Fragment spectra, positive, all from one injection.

{"spectrum": 1, "parent_mz": 647.4943, "charge": "1+", "masses": [184.0727, 194.1146, 206.1146, 220.1302, 280.1512, 318.2397, 350.2294, 352.2451, 493.3602, 647.4958], "heights": [2, 6, 6, 3, 100, 12, 12, 4, 3, 25], "ion": ["", "C9H17NNaO2+", "C10H17NNaO2+", "", "C13H23NNaO4+", "C18H33NNaO2+", "C18H33NNaO4+", "", "", "C36H68N2NaO6+ precursor"]}
Assignment: Ion C36H68N2NaO6+, likely [M+Na]+ of C36H68N2O6; structure open. A better scan would help confirm this. Retention 20.3 min.

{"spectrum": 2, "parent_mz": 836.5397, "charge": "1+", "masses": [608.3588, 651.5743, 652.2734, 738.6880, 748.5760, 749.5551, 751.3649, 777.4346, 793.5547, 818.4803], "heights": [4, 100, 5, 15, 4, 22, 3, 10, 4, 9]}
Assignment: Composition C46H79NO10P+; not identified further. A better scan would help confirm this. Retention 20.5 min.

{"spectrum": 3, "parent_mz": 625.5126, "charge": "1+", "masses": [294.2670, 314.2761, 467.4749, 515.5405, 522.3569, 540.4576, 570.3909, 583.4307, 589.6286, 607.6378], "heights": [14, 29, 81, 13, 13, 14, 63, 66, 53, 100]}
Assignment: Composition C36H69N2O6+; not identified further. A better scan would help confirm this. Much of the strong signal is not assigned to this ion. Retention 20.5 min.

{"spectrum": 4, "parent_mz": 336.2998, "charge": "1+", "masses": [95.0853, 97.1006, 109.1012, 123.1166, 125.9799, 135.1153, 293.1337, 293.9142, 301.2879, 319.2987], "heights": [47, 28, 29, 26, 33, 16, 22, 15, 51, 100], "ion": ["C7H11+", "C7H13+", "C8H13+", "C9H15+", "", "", "", "", "", "C20H37N3+•"]}
Assignment: Ion formula probably C20H38N3O+. Retention 20.5 min.

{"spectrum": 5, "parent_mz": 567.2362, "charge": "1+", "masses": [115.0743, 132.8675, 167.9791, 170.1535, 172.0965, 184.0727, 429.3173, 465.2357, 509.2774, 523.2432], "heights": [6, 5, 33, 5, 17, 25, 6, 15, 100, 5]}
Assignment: By mass alone: 172.0965 C8H14NO3+, 170.1535 C10H20NO+. Retention 20.6 min.

{"spectrum": 6, "parent_mz": 338.3156, "charge": "1+", "masses": [109.0621, 153.1367, 170.1276, 187.1892, 227.1761, 267.0477, 296.1775, 303.2957, 320.3156, 321.2888], "heights": [12, 14, 100, 9, 59, 10, 12, 17, 19, 53], "ion": ["", "", "C8H16N3O+", "", "", "", "", "", "", "C20H37N2O+ (NH3 lost)"]}
Assignment: Ion formula probably C20H40N3O+. Retention 20.6 min.

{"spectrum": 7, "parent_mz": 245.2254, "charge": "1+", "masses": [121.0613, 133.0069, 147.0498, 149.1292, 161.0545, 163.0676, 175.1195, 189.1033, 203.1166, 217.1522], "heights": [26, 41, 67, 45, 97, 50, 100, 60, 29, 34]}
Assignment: Composition C18H29+; not identified further. A better scan would help confirm this. Much of the strong signal is not assigned to this ion. Retention 20.7 min.

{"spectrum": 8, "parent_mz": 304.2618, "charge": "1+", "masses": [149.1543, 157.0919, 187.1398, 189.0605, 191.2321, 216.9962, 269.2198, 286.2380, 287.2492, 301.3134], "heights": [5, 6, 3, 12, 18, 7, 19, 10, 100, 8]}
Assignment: Composition C20H34NO+; not identified further. A better scan would help confirm this. Much of the strong signal is not assigned to this ion. Retention 20.7 min.

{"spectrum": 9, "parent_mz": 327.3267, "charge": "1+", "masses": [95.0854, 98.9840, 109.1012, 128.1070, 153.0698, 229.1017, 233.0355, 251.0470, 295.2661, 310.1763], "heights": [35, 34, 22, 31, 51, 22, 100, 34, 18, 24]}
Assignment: By mass alone: 109.1012 C8H13+, 95.0854 C7H11+. Retention 20.7 min.

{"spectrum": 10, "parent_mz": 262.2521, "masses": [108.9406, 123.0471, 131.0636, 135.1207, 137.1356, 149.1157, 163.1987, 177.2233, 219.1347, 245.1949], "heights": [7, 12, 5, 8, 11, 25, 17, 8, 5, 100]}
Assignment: Ion formula probably C18H32N+. Another ion of the same compound would help confirm this. Much of the strong signal is not assigned to this ion. Retention 20.8 min.

{"spectrum": 11, "parent_mz": 224.2000, "charge": "1+", "masses": [95.0855, 109.1011, 114.0912, 123.1166, 128.1068, 133.1010, 165.1635, 189.1634, 207.1740, 224.2004], "heights": [9, 14, 6, 9, 7, 6, 6, 50, 47, 100], "ion": ["C7H11+", "C8H13+", "C6H12NO+", "C9H15+", "C7H14NO+ (C7H12 lost)", "", "C12H21+ (C2H5NO lost)", "C14H21+ (H2O + NH3 lost)", "C14H23O+ (NH3 lost)", "C14H26NO+ precursor"]}
Assignment: Tentatively the lipid FA 14:2 amide (C14H25NO, [M+H]+). Retention 20.8 min.

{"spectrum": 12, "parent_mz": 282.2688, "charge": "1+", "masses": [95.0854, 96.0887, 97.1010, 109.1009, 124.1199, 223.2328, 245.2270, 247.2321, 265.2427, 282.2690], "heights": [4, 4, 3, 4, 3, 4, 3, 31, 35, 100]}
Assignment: Precursor loses NH3 to 265.2427, H2O + NH3 to 247.2321. Retention 21.0 min.

{"spectrum": 13, "parent_mz": 645.4783, "masses": [194.1145, 206.1144, 220.1302, 278.1354, 318.2393, 348.2136, 350.2283, 377.2405, 391.2556, 645.4777], "heights": [12, 16, 21, 100, 19, 17, 8, 7, 17, 91], "ion": ["C9H17NNaO2+", "C10H17NNaO2+", "C11H19NNaO2+", "C13H21NNaO4+", "C18H33NNaO2+", "C18H31NNaO4+", "C18H33NNaO4+", "C19H34N2NaO4+", "C20H36N2NaO4+", "C36H66N2NaO6+ precursor"]}
Assignment: Ion C36H66N2NaO6+, likely [M+Na]+ of C36H66N2O6; structure open. A better scan would help confirm this. Retention 21.2 min.

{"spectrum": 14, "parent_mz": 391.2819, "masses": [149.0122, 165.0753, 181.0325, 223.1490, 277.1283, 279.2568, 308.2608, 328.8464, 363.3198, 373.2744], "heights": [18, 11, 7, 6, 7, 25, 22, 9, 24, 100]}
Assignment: Ion formula probably C24H39O4+. Retention 21.2 min.

{"spectrum": 15, "parent_mz": 280.2625, "charge": "1+", "masses": [95.0854, 109.1011, 114.0912, 123.1166, 135.1166, 149.1322, 165.1635, 245.2259, 263.2366, 280.2629], "heights": [19, 19, 10, 13, 10, 11, 10, 69, 91, 100], "ion": ["C7H11+", "C8H13+", "C6H12NO+", "C9H15+", "C10H15+", "C11H17+", "C12H21+", "C18H29+ (H2O + NH3 lost)", "C18H31O+ (NH3 lost)", "C18H34NO+ precursor"]}
Assignment: Ion C18H34NO+, likely [M+H]+ of C18H33NO; structure open. Retention 21.4 min.

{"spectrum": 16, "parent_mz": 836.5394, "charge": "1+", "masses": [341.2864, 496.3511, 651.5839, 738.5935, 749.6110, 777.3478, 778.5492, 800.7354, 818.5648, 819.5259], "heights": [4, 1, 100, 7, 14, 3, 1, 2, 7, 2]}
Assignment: Ion C46H79NO10P+, likely [M+H]+ of C46H78NO10P; structure open. A better scan would help confirm this. Retention 21.5 min.

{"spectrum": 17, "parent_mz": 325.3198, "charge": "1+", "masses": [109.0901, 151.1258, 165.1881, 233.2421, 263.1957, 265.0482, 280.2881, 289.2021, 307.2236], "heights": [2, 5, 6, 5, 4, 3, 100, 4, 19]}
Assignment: Ion formula probably C20H41N2O+. A better scan would help confirm this. Retention 21.7 min.

{"spectrum": 18, "parent_mz": 268.2624, "charge": "1+", "masses": [95.0855, 97.1011, 111.1167, 114.0912, 128.1068, 135.1167, 149.1323, 233.2259, 251.2365, 268.2629], "heights": [9, 15, 9, 12, 10, 13, 12, 40, 34, 100], "ion": ["C7H11+", "C7H13+", "C8H15+", "C6H12NO+", "C7H14NO+", "C10H15+", "", "C17H29+ (H2O + NH3 lost)", "C17H31O+ (NH3 lost)", "C17H34NO+ precursor"]}
Assignment: Tentatively the lipid FA 17:1 amide (C17H33NO, [M+H]+). Retention 21.7 min.

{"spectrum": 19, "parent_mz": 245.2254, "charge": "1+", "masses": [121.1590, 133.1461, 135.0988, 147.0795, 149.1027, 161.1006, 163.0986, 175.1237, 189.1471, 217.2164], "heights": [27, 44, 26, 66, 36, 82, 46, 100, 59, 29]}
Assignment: Composition C18H29+; not identified further. A better scan would help confirm this. Much of the strong signal is not assigned to this ion. Retention 21.8 min.

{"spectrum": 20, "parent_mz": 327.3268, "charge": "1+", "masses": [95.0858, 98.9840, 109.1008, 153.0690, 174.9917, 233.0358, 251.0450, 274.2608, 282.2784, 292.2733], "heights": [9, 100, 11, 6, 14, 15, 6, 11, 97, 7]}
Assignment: By mass alone: 109.1008 C8H13+, 95.0858 C7H11+. Retention 21.8 min.

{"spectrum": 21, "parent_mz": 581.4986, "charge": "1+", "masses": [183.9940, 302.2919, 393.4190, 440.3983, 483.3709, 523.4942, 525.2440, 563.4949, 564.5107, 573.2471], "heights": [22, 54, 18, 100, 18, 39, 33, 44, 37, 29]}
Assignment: Ion formula probably C36H66N2NaO2+. Another ion of the same compound would help confirm this. Retention 21.8 min.

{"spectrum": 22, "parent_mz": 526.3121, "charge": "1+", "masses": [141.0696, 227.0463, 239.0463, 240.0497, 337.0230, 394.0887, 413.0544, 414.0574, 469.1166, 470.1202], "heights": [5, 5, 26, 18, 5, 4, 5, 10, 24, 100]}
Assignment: Composition C24H49NO9P+; not identified further. A better scan would help confirm this. Retention 22.1 min.

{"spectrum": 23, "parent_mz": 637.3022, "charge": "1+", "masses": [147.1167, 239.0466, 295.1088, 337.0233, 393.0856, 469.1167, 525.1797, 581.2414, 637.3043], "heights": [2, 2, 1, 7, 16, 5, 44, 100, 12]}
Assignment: Precursor loses C4H8 to 581.2414. Tentative formulas, best first: C27H50NaO15+ (100% of fragment height). The first would be C27H50O15 as [M+Na]+. If C27H50NaO15+: main product ions: 581.2414 C23H42NaO15+, 525.1797 C19H34NaO15+, 469.1167 C15H26NaO15+, 393.0856 C11H21O15+, 337.0233 C7H13O15+. Retention 22.1 min.

{"spectrum": 24, "parent_mz": 654.3282, "charge": "1+", "masses": [127.9274, 193.8317, 197.1535, 399.3144, 466.8449, 525.1790, 526.1737, 545.3397, 581.2402, 637.3029], "heights": [6, 5, 5, 7, 6, 33, 7, 6, 100, 36], "ion": ["", "", "C12H21O2+", "", "", "C25H35O8P2+", "C24H34NO8P2+", "C32H50O5P+", "C29H43O8P2+ (C4H11N lost)", "C33H51O8P2+ (NH3 lost)"]}
Assignment: Ion formula probably C33H54NO8P2+. Retention 22.1 min.
Chance of each structure for C33H50O8P2 [M+NH4]+: 0.33 CC(C)(C)c1ccc(OP2(=O)OCC3(CO2)COP(=O)(Oc2ccc(C(C)(C)C)cc2C(C)(C)C)OC3)c(C(C)(C)C)c1 | 0.67 other

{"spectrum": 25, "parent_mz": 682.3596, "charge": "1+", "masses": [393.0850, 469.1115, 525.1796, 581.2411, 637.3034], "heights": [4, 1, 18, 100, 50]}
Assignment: Precursor loses C2H7N to 637.3034. Tentative formulas, best first: C31H56NO15+ (96% of fragment height). Retention 22.1 min.

{"spectrum": 26, "parent_mz": 280.2626, "charge": "1+", "masses": [95.0854, 109.1010, 114.0912, 123.1166, 149.1323, 163.1478, 165.1635, 245.2259, 263.2366, 280.2629], "heights": [18, 17, 8, 11, 10, 9, 9, 61, 80, 100], "ion": ["C7H11+", "C8H13+", "C6H12NO+", "C9H15+", "C11H17+", "C12H19+", "C12H21+", "C18H29+ (H2O + NH3 lost)", "C18H31O+ (NH3 lost)", "C18H34NO+ precursor"]}
Assignment: Tentatively the lipid FA 18:2 amide (C18H33NO, [M+H]+). Retention 22.4 min.

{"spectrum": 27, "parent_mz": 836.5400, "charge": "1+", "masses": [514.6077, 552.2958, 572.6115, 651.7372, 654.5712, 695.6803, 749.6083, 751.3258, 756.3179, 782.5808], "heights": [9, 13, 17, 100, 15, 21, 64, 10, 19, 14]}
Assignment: Composition C46H79NO10P+; not identified further. A better scan would help confirm this. Retention 22.7 min.

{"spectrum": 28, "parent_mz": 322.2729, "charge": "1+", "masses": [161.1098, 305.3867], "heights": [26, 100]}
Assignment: Ion formula probably C20H36NO2+. A better scan would help confirm this. Retention 22.7 min.

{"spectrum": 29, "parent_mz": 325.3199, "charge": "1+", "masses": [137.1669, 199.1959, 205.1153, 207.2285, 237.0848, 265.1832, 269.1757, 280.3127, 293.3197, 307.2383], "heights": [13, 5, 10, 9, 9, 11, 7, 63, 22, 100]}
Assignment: Ion formula probably C20H41N2O+. A better scan would help confirm this. Much of the strong signal is not assigned to this ion. Retention 22.7 min.

{"spectrum": 30, "parent_mz": 282.2782, "masses": [95.0855, 97.1011, 111.1167, 114.0912, 128.1067, 135.1166, 149.1322, 247.2425, 265.2530, 282.2791], "heights": [5, 7, 5, 6, 6, 6, 6, 21, 23, 100], "ion": ["C7H11+", "C7H13+", "C8H15+", "C6H12NO+", "C7H14NO+", "C10H15+", "C11H17+", "C18H31+ (H2O + NH3 lost)", "C18H33O+ (NH3 lost)", "C18H36NO+ precursor"]}
Assignment: Tentatively the lipid FA 18:1 amide (C18H35NO, [M+H]+). Retention 22.7 min.

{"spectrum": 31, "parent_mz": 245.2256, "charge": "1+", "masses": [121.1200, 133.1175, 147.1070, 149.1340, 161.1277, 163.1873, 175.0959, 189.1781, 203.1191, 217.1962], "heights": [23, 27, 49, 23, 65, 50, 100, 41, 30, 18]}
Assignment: Composition C18H29+; not identified further. A better scan would help confirm this. Much of the strong signal is not assigned to this ion. Retention 22.9 min.

{"spectrum": 32, "parent_mz": 263.2361, "charge": "1+", "masses": [95.0854, 109.1010, 121.1010, 123.1166, 133.1010, 135.1166, 137.1322, 147.1166, 245.2258, 263.2366], "heights": [31, 28, 9, 17, 8, 8, 8, 8, 32, 100], "ion": ["C7H11+", "C8H13+", "C9H13+", "C9H15+", "C10H13+", "C10H15+", "C10H17+", "C11H15+", "C18H29+ (H2O lost)", "C18H31O+ precursor"]}
Assignment: Composition C18H31O+; not identified further. Retention 23.0 min.

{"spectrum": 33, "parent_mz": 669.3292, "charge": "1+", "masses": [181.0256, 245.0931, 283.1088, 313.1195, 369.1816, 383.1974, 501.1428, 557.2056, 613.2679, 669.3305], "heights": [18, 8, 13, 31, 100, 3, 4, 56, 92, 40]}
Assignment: Precursor loses C4H8 to 613.2679. Tentative formulas, best first: C41H46N2NaO5+ (100% of fragment height). Retention 23.0 min.

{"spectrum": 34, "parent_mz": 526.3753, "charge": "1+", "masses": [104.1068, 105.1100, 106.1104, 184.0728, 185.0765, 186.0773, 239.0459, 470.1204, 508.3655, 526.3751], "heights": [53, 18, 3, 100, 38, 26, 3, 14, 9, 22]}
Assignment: Composition C26H55NO7P+; not identified further. Likely class: Glycerophospholipids. The selected precursor is its M+2 isotope peak. Retention 23.0 min.

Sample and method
Source: Mus musculus
MS platform: LTQ Orbitrap Velos
Study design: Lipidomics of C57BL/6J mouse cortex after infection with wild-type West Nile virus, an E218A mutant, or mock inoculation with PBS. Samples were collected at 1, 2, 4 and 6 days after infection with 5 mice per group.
Strain: C57BL/6J
Time: 6 days
Method: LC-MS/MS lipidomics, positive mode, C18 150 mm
Material: brain cortex
Extract: MPLEx chloroform/methanol, lipid phase
Treatment: West Nile virus E218A mutant
Title: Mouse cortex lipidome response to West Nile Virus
